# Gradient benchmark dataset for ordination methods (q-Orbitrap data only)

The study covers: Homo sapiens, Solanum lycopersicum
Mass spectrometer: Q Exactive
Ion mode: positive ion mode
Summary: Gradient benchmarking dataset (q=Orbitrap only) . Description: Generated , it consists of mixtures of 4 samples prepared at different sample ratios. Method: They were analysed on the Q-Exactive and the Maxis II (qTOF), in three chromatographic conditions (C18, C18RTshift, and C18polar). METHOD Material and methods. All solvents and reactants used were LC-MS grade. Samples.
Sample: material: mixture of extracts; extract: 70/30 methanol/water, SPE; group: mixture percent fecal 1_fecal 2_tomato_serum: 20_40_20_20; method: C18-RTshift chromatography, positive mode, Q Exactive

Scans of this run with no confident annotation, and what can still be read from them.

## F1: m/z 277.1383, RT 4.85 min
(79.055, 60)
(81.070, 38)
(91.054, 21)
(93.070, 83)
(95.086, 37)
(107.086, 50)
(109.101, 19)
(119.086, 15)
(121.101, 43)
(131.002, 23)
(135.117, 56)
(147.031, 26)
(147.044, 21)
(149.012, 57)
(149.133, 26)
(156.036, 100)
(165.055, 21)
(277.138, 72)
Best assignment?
Low-mass fragments fit 149.133 C11H17+, 119.086 C9H11+, 109.101 C8H13+, 107.086 C8H11+, 95.086 C7H11+, 93.070 C7H9+, 91.054 C7H7+, 81.070 C6H9+, 79.055 C6H7+. Possible markers: 91.054 (benzyl or tropylium).

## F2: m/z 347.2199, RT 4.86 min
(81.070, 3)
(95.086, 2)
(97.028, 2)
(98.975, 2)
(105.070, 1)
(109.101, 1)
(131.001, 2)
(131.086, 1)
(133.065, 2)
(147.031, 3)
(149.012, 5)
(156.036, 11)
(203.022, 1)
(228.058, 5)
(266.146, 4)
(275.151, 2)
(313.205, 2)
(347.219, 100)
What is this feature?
Composition C19H32NaO4+; not identified further. Another ion of the same compound would help confirm this.

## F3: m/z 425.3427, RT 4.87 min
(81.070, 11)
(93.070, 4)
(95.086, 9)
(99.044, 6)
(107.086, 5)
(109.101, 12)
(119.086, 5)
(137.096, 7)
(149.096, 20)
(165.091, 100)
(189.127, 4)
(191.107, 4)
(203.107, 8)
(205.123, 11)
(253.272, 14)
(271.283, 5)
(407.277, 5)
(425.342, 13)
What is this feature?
Tentatively alpha-Tocotrienol, CC(C)=CCCC(C)=CCCC(C)=CCCC1(C)CCc2c(C)c(O)c(C)c(C)c2O1 or a related isomer (C29H44O2, [M+H]+). Likely class: Prenol lipids.
Possible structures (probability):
- alpha-Tocotrienol, CC(C)=CCCC(C)=CCCC(C)=CCCC1(C)CCc2c(C)c(O)c(C)c(C)c2O1 as [M+H]+, p=0.25
- CC(C)=CCCC(C)=CCCC(C)=CCCC(C)(O)CCc1c(C)c(O)c(C)c(C)c1O as [M+H-H2O]+, p=0.08
- CC(C)=CCCC(C)=CCCC(C)=CCCC(C)(O)CCc1c(C)c(C)c(O)c(O)c1C as [M+H-H2O]+, p=0.07
- CC(C)=CCCC(C)=CCCC(C)=CCCC(C)(O)CCc1c(C)c(C)c(C)c(O)c1O as [M+H-H2O]+, p=0.05
- C=CC(=C(C)CCC=C(C)CCCC(C)C)C1(C)CCc2c(C)c(O)c(C)c(C)c2O1 as [M+H]+, p=0.05
- none of these, p=0.50
Annotated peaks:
- 81.070 = C6H9+
- 93.070 = C7H9+
- 95.086 = C7H11+
- 99.044 = C5H7O2+
- 107.086 = C8H11+
- 109.101 = C8H13+
- 119.086 = C9H11+
- 137.096 = C9H13O+
- 149.096 = C10H13O+
- 165.091 = C10H13O2+
- 191.107 = C12H15O2+
- 203.107 = C13H15O2+
- 205.123 = C13H17O2+
- 425.342 = C29H45O2+ (precursor)

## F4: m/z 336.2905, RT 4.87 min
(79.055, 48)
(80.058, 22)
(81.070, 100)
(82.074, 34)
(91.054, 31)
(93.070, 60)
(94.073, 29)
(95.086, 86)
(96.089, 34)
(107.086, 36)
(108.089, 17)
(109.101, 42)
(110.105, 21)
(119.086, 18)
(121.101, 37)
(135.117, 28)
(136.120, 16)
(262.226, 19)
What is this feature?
Best ion formula, uncertain: C21H38NO2+.
Annotated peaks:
- 79.055 = C6H7+
- 81.070 = C6H9+
- 91.054 = C7H7+
- 93.070 = C7H9+
- 95.086 = C7H11+
- 107.086 = C8H11+
- 109.101 = C8H13+
- 119.086 = C9H11+

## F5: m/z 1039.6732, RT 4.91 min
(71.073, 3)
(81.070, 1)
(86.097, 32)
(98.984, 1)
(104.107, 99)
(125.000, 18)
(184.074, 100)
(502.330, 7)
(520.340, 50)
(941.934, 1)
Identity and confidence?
Best ion formula, uncertain: C52H101N2O14P2+. Likely class: Glycerophospholipids.
Annotated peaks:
- 86.097 = C5H12N+
- 104.107 = C5H14NO+
- 125.000 = C2H6O4P+
- 184.074 = C5H15NO4P+
- 502.330 = C26H49NO6P+

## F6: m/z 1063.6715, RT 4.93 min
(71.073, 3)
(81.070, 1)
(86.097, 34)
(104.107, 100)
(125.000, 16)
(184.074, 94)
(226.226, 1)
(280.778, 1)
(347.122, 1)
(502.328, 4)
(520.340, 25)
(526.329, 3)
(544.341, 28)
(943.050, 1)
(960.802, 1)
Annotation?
Low-mass fragments fit 104.107 C5H14NO+, 86.097 C5H12N+. Possible markers: 104.107 (choline).

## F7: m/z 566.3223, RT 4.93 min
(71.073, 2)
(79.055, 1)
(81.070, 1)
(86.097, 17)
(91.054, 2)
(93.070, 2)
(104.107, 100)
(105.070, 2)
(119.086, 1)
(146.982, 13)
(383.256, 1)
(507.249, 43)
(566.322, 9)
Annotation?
Likely the lipid LPC 20:4 (C28H50NO7P, [M+Na]+).
Annotated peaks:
- 86.097 = C5H12N+
- 104.107 = C5H14NO+
- 146.982 = C2H5NaO4P+
- 507.249 = C25H41NaO7P+
- 566.322 = C28H50NNaO7P+ (precursor)

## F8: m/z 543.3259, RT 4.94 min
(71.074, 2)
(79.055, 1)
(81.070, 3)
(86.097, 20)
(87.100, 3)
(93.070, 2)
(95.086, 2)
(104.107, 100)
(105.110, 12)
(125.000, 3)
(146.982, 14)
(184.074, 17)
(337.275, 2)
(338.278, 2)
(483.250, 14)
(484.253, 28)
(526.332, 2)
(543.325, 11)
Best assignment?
Likely the lipid LPC 18:2 (C26H50NO7P, [M+Na]+). What was isolated is the M+1 isotope of that ion.
